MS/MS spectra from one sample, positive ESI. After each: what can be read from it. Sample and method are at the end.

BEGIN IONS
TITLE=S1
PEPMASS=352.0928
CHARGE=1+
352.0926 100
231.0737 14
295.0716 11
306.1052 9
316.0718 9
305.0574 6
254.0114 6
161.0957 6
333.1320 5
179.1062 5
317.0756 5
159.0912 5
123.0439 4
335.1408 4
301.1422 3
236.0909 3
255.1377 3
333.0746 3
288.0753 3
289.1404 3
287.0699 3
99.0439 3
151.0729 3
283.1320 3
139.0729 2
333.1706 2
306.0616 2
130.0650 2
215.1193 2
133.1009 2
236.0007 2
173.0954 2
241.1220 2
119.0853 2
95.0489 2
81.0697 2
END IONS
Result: Mass differences fit 2 H2O to 316.0718. Low-mass fragments fit 173.0954 C12H13O+, 133.1009 C10H13+, 130.0650 C9H8N+, 123.0439 C7H7O2+, 119.0853 C9H11+, 99.0439 C5H7O2+, 95.0489 C6H7O+, 81.0697 C6H9+. Commonly read as 130.0650 (indole methylene), though other structures fit. Retention 3.5 min.

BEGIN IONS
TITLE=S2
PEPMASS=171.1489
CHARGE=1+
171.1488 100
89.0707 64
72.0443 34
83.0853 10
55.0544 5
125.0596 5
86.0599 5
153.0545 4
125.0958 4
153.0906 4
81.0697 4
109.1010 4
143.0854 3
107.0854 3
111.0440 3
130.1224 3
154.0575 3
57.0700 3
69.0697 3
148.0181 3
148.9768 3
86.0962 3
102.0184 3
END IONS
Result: Tentatively 3-Cyclohexyl-1,1-dimethylurea, CN(C)C(=O)NC1CCCCC1 (C9H18N2O, [M+H]+). Estimated probability 0.61. Retention 3.5 min.
Fragment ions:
- 55.0544 = C4H7+
- 57.0700 = C4H9+
- 69.0697 = C5H9+
- 72.0443 = C3H6NO+ loss of C6H13N
- 81.0697 = C6H9+ loss of C3H10N2O
- 83.0853 = C6H11+ loss of C3H8N2O
- 86.0599 = C4H8NO+ loss of C5H11N
- 86.0962 = C5H12N+ loss of C4H7NO
- 89.0707 = C3H9N2O+ loss of C6H10
- 107.0854 = C8H11+ loss of CH8N2O
- 109.1010 = C8H13+ loss of CH6N2O
- 125.0958 = C8H13O+ loss of CH6N2
- 130.1224 = C7H16NO+ loss of C2H3N
- 171.1488 = C9H19N2O+ (precursor)
Structure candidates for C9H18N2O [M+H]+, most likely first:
- 0.61 3-Cyclohexyl-1,1-dimethylurea, CN(C)C(=O)NC1CCCCC1
- 0.39 something else

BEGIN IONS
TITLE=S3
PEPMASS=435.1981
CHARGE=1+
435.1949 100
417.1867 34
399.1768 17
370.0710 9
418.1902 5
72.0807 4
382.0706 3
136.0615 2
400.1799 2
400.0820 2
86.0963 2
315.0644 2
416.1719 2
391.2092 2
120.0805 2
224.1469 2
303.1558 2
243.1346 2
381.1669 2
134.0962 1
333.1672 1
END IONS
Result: Mass differences fit H2O to 417.1867, 2 H2O to 399.1768. Low-mass fragments fit 136.0615 C5H6N5+, 86.0963 C5H12N+, 72.0807 C4H10N+. Candidate ion formulas, none certain: C19H27N6O6+, score 0.44. Retention 3.5 min.

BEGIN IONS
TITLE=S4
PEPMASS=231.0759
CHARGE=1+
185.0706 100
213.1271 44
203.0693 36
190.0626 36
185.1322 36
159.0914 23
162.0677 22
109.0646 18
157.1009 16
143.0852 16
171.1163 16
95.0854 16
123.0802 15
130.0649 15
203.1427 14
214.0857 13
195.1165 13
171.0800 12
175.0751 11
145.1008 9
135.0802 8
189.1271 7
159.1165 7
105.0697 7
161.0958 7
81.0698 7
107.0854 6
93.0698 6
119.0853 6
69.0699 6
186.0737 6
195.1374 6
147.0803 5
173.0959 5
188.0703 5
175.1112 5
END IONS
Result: Composition C12H11N2O3+; not identified further. This scan alone may not settle the call. Retention 3.5 min.

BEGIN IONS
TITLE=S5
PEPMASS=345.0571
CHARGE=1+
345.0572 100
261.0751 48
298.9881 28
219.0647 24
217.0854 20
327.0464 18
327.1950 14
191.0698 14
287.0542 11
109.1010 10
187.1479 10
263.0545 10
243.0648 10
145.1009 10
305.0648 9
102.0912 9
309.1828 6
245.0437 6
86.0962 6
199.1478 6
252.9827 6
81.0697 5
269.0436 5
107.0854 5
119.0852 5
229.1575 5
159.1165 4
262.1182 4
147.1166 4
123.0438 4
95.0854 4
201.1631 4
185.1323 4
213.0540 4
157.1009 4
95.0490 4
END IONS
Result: Mass differences fit H2O to 327.0464. Low-mass fragments fit 123.0438 C7H7O2+, 119.0852 C9H11+, 109.1010 C8H13+, 107.0854 C8H11+, 102.0912 C5H12NO+, 95.0854 C7H11+, 95.0490 C6H7O+, 86.0962 C5H12N+, 81.0697 C6H9+. Retention 3.5 min.

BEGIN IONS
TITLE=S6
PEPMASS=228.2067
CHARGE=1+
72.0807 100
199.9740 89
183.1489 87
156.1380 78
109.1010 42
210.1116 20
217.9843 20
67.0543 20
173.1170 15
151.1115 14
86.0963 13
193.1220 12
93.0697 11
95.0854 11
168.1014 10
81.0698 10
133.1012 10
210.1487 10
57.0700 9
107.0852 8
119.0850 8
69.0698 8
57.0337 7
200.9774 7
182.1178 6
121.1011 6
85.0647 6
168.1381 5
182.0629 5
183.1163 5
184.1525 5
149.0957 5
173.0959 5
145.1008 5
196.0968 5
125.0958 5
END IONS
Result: Composition C12H26N3O+; not identified further. This scan alone may not settle the call. Estimated probability 0.94. Retention 3.5 min.
Fragment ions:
- 57.0337 = C3H5O+
- 57.0700 = C4H9+
- 67.0543 = C5H7+
- 69.0698 = C5H9+
- 72.0807 = C4H10N+
- 81.0698 = C6H9+
- 85.0647 = C5H9O+
- 86.0963 = C5H12N+
- 93.0697 = C7H9+
- 95.0854 = C7H11+
- 107.0852 = C8H11+
- 109.1010 = C8H13+
- 119.0850 = C9H11+
- 125.0958 = C8H13O+
- 156.1380 = C9H18NO+ loss of C3H8N2
- 168.1381 = C10H18NO+ loss of C2H8N2
- 183.1489 = C10H19N2O+ loss of C2H7N

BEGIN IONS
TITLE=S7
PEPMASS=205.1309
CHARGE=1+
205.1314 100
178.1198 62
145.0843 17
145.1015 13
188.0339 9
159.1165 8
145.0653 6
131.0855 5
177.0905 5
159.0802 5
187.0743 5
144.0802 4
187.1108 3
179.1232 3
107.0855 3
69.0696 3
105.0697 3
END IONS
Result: Tentative composition C10H18N2NaO+. This scan alone may not settle the call. Estimated probability 0.83. Retention 3.5 min.
Fragment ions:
- 69.0696 = C5H9+
- 105.0697 = C8H9+
- 107.0855 = C8H11+ loss of C2H7N2NaO
- 131.0855 = C10H11+ loss of H7N2NaO
- 178.1198 = C9H17NNaO+ loss of HCN
- 205.1314 = C10H18N2NaO+ (precursor)

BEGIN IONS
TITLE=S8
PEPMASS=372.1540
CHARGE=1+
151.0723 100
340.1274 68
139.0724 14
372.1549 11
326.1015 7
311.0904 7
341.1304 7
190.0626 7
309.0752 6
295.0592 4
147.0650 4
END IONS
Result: Likely metal adduct ion. Estimated probability 0.56. Retention 3.6 min.

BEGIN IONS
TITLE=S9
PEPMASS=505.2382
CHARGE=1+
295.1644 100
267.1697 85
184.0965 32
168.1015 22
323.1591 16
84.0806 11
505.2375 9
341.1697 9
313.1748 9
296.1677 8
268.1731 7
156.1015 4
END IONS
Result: Low-mass fragments fit 84.0806 C5H10N+. Retention 3.6 min.

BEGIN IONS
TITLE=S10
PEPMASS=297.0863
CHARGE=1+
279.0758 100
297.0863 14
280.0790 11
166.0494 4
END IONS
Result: C16H13N2O4+; most likely C16H12N2O4 as [M+H]+. No structure assigned. Estimated probability 0.74. Retention 3.6 min.
Fragment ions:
- 166.0494 = C8H8NO3+
- 279.0758 = C16H11N2O3+ loss of H2O
- 297.0863 = C16H13N2O4+ (precursor)
Structure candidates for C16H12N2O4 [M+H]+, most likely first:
- 0.13 3-hydroxy-3-(3-hydroxy-2-oxo-1H-indol-3-yl)-1H-indol-2-one, O=C1Nc2ccccc2C1(O)C1(O)C(=O)Nc2ccccc21
- 0.87 something else

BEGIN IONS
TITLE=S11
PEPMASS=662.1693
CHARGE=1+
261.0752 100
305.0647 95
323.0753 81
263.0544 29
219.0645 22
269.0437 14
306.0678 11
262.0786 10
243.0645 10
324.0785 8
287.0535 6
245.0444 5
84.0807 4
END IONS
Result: Tentative composition C30H32NO16+. This ion alone may not settle the call. Estimated probability 0.70. Retention 3.6 min.
Fragment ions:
- 84.0807 = C5H10N+
- 219.0645 = C12H11O4+
- 243.0645 = C14H11O4+
- 245.0444 = C13H9O5+
- 261.0752 = C14H13O5+
- 263.0544 = C13H11O6+
- 269.0437 = C15H9O5+
- 287.0535 = C15H11O6+
- 305.0647 = C15H13O7+
- 323.0753 = C15H15O8+

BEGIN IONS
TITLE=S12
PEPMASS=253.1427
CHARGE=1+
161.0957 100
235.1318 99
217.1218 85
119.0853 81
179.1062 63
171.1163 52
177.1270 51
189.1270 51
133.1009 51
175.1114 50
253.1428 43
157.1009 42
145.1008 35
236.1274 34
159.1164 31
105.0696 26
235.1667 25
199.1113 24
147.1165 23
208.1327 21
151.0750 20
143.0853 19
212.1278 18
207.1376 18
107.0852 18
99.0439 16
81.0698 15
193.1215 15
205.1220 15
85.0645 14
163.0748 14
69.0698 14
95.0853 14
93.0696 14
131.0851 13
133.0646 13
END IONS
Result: Mass differences fit H2O to 235.1318, 2 H2O to 217.1218, 3 H2O to 199.1113, CH2O2 + H2O to 189.1270. Low-mass fragments fit 159.1164 C12H15+, 151.0750 C9H11O2+, 147.1165 C11H15+, 145.1008 C11H13+, 133.1009 C10H13+, 131.0851 C10H11+, 119.0853 C9H11+, 107.0852 C8H11+, 105.0696 C8H9+, 99.0439 C5H7O2+, 95.0853 C7H11+, 93.0696 C7H9+, 85.0645 C5H9O+, 81.0698 C6H9+, 69.0698 C5H9+. Retention 3.6 min.

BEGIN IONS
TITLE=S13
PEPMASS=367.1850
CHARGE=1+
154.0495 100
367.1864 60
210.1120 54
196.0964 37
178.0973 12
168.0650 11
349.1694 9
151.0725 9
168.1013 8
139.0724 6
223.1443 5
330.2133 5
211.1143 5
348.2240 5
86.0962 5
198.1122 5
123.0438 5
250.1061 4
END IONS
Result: Tentative composition C18H27N2O6+. This ion alone may not settle the call. Estimated probability 0.51. Retention 3.6 min.
Fragment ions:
- 86.0962 = C5H12N+
- 123.0438 = C7H7O2+
- 154.0495 = C7H8NO3+
- 168.0650 = C8H10NO3+
- 168.1013 = C9H14NO2+
- 196.0964 = C10H14NO3+
- 198.1122 = C10H16NO3+
- 210.1120 = C11H16NO3+
- 223.1443 = C12H19N2O2+
- 250.1061 = C13H16NO4+
- 367.1864 = C18H27N2O6+ (precursor)

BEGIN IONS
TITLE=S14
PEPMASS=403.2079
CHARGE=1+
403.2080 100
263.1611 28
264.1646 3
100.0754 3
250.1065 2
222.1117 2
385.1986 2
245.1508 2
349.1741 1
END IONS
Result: C21H32NaO6+; most likely C21H32O6 as [M+Na]+. No structure assigned. Estimated probability 0.81. Retention 3.6 min.
Fragment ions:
- 245.1508 = C14H22NaO2+
- 263.1611 = C14H24NaO3+
- 385.1986 = C21H30NaO5+ loss of H2O
- 403.2080 = C21H32NaO6+ (precursor)
Structure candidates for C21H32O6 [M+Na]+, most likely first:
- 0.13 Tricycloalterfurene C, CC(=CC1CC2(C)OC3=C(CC2O1)C(=O)CCC3O)CCC(O)C(C)(C)O
- 0.13 Tricycloalterfurene D, CC(=CC1CC2(C)OC3=C(CC2O1)C(=O)C(O)CC3)CCC(O)C(C)(C)O
- 0.06 CC1CC(=O)C2=C(O1)OC1(C)CCC3(O)C(C)(C)C(O)CC(O)C3(C)C1C2
- 0.68 something else

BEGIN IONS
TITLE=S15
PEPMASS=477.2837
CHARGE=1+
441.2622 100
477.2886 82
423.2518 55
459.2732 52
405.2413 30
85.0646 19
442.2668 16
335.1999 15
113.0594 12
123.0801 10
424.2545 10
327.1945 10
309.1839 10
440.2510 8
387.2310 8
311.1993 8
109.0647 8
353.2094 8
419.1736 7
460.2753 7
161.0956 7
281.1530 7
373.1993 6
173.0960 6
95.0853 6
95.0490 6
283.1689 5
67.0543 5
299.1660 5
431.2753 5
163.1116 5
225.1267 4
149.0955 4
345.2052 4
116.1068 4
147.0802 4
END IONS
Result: Mass differences fit H2O to 459.2732, 2 H2O to 441.2622, 3 H2O to 423.2518. Low-mass fragments fit 123.0801 C8H11O+, 113.0594 C6H9O2+, 109.0647 C7H9O+, 95.0853 C7H11+, 95.0490 C6H7O+, 85.0646 C5H9O+. Retention 3.6 min.

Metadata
Sample origin: Alternaria
Instrument: Q Exactive
Preparation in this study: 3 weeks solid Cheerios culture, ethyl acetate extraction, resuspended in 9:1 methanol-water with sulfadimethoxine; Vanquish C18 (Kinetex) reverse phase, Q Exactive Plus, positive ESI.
Time: 3 weeks
Material: fungal culture extract
Extract: ethyl acetate
Method: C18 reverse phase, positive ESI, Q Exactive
Dataset: Chemical and Genetic Fungal Diversity
Tags: LCMS, ALTERNARIA
Repository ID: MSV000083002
